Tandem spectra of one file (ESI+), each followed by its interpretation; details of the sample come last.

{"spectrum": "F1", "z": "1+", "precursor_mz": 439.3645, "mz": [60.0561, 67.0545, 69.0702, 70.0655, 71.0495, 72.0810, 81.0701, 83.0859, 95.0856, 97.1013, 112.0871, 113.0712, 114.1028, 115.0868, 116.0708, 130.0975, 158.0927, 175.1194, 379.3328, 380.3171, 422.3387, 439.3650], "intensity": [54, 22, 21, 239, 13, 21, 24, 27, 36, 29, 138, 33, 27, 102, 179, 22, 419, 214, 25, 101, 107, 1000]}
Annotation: Mass differences fit NH3 to 422.3387. Assigned ions: 175.1194 C6H15N4O2+, 158.0927 C6H12N3O2+, 116.0708 C5H10NO2+, 70.0655 C4H8N+. Tentatively the lipid FA 18:1 amide of arginine (C24H46N4O3, [M+H]+). (p = 0.53). RT = 369 s

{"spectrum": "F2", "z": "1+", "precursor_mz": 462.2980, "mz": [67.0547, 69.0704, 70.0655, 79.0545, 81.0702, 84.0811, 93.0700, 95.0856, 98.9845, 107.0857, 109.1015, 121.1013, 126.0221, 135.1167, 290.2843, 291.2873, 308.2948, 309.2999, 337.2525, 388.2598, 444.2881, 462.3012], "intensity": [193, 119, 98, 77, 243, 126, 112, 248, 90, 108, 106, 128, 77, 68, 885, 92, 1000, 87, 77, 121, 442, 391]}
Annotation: Mass differences fit H2O to 444.2881. Likely the lipid LPE O-18:3 (C23H44NO6P, [M+H]+). (p = 0.85). RT = 369 s

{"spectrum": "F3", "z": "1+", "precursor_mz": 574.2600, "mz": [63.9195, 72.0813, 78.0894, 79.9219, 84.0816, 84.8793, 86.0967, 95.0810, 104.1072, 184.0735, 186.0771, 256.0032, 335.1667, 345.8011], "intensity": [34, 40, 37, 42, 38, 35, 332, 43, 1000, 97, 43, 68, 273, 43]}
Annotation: By mass alone: 104.1072 C5H14NO+, 86.0967 C5H12N+. Tentative formulas, best first: C37H36NO5+ 0.45; C32H41NNaO5S+ 0.10. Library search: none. RT = 364 s

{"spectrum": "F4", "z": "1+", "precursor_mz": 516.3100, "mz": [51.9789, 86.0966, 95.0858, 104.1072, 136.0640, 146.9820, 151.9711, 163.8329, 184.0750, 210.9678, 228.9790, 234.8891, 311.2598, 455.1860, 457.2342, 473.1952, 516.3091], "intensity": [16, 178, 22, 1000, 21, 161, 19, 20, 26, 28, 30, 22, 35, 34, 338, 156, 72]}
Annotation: By mass alone: 104.1072 C5H14NO+, 86.0966 C5H12N+. No confident formula. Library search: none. RT = 359 s

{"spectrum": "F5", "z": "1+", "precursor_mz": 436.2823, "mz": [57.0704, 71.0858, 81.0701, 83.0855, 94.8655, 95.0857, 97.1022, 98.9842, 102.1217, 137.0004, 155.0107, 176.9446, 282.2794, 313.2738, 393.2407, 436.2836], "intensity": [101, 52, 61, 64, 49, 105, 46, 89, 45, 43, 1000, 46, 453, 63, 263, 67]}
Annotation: Fragment formulas: 282.2794 C18H36NO+, 155.0107 C3H8O5P+. Likely the lipid LPE 16:0 (C21H44NO7P, [M+H-H2O]+). (p = 0.73). RT = 371 s

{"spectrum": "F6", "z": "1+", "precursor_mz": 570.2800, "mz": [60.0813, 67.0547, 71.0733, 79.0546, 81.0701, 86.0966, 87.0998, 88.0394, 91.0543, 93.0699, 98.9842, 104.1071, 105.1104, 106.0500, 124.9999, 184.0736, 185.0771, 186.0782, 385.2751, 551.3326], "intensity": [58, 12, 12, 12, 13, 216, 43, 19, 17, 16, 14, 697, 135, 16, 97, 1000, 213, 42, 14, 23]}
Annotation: Tentatively the lipid LPS 22:6 (C28H44NO9P, [M+H]+). (p = 0.55). RT = 363 s

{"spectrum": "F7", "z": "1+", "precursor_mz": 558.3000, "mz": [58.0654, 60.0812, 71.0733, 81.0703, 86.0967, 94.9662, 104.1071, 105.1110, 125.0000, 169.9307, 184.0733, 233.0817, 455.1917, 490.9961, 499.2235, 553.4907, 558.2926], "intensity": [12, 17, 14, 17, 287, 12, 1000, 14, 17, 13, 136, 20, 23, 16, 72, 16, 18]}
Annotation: By mass alone: 104.1071 C5H14NO+, 86.0967 C5H12N+. No confident formula. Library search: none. RT = 360 s

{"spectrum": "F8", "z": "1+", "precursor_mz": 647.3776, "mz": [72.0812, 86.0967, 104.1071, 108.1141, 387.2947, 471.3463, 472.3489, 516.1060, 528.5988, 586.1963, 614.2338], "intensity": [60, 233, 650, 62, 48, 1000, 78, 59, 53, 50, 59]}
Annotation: Mass differences fit C6H8O6 to 471.3463. By mass alone: 104.1071 C5H14NO+, 86.0967 C5H12N+, 72.0812 C4H10N+. No confident formula. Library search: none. RT = 368 s

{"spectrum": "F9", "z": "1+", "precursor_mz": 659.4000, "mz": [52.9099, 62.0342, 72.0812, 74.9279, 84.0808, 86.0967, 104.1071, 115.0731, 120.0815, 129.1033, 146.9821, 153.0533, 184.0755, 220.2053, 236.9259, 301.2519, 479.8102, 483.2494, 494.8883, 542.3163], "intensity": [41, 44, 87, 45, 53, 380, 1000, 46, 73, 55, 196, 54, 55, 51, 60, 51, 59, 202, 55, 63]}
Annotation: By mass alone: 120.0815 C8H10N+, 104.1071 C5H14NO+, 86.0967 C5H12N+, 84.0808 C5H10N+, 72.0812 C4H10N+. No confident formula. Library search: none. RT = 365 s

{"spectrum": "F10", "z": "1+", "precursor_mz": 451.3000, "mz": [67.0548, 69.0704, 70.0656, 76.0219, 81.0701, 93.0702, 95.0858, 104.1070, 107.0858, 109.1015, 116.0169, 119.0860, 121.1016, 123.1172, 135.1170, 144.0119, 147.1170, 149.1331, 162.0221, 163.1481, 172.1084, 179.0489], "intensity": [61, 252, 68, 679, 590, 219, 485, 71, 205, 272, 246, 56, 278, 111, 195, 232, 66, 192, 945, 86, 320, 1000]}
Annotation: Main product ions: 162.0221 C5H8NO3S+, 81.0701 C6H9+, 76.0219 C2H6NS+. C25H43N2O3S+; most likely C25H42N2O3S as [M+H]+. No structure assigned. Likely class: Carboxylic acids and derivatives. (p = 0.77). RT = 368 s.
Candidates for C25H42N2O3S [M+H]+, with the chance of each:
S-[(2E,6E,10E)-geranylgeranyl]-cysteinylglycine, CC(C)=CCCC(C)=CCCC(C)=CCCC(C)=CCSCC(N)C(=O)NCC(=O)O (0.47)
other (0.53)

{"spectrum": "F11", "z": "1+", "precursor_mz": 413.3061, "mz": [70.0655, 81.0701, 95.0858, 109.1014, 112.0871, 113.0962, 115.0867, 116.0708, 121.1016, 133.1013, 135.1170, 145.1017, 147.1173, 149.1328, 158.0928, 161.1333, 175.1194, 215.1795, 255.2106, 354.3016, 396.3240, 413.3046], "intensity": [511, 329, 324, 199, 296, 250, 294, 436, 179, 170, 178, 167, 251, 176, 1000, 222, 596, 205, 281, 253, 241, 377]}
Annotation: By mass alone: 158.0928 C6H12N3O2+, 147.1173 C11H15+, 116.0708 C5H10NO2+, 115.0867 C5H11N2O+, 112.0871 C5H10N3+, 95.0858 C7H11+, 81.0701 C6H9+, 70.0655 C4H8N+. No confident formula. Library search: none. RT = 358 s

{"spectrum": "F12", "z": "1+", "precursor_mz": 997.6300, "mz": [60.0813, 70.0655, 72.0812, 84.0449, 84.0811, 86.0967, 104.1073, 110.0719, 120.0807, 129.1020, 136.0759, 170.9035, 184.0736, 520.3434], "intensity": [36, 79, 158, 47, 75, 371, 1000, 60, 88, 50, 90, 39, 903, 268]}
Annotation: By mass alone: 136.0759 C8H10NO+, 120.0807 C8H10N+, 104.1073 C5H14NO+, 86.0967 C5H12N+, 84.0811 C5H10N+, 72.0812 C4H10N+, 70.0655 C4H8N+. No confident formula. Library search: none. RT = 361 s

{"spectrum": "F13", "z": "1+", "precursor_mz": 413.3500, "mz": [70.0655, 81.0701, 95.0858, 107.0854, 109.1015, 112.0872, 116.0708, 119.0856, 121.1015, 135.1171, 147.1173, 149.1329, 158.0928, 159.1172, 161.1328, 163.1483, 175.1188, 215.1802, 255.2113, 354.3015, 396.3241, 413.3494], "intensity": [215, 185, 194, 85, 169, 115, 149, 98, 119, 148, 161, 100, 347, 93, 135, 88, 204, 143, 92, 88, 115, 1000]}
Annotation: Mass differences fit NH3 to 396.3241. [M+H]+ of C22H44N4O3; probably C16:0 N-Acyl Arginine, CCCCCCCCCCCCCCCC(=O)NC(CCCN=C(N)N)C(=O)O or a near isomer. Likely class: Carboxylic acids and derivatives. (p = 0.79). RT = 360 s.
Candidates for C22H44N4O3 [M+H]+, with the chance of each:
C16:0 N-Acyl Arginine, CCCCCCCCCCCCCCCC(=O)NC(CCCN=C(N)N)C(=O)O (0.35)
other (0.65)

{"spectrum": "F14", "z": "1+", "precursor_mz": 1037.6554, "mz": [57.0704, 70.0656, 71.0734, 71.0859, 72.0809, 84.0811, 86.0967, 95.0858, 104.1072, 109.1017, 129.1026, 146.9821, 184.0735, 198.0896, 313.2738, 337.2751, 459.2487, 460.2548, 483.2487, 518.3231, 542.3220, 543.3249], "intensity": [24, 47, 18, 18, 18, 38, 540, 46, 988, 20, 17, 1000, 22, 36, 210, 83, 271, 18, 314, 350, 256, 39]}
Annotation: Tentatively the lipid LPC 17:1 or its isomer PC O-17:1 (C25H50NO7P, [2M+Na]+). Another ion of the same compound would help confirm this. (p = 0.63). RT = 366 s

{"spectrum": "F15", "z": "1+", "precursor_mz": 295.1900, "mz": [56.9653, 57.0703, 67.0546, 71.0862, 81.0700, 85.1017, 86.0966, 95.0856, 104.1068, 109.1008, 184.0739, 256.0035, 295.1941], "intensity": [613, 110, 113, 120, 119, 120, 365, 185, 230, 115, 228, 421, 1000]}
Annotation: By mass alone: 109.1008 C8H13+, 104.1068 C5H14NO+, 95.0856 C7H11+, 86.0966 C5H12N+, 85.1017 C6H13+, 81.0700 C6H9+, 71.0862 C5H11+, 67.0546 C5H7+. No confident formula. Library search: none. RT = 368 s

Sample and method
Source: Mus musculus
Acquired on: Q Exactive
Material: jejunum
Method: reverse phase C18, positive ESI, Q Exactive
Extract: methanol-water (1:1)
Title: ABX 3D Mouse Plates 1-16
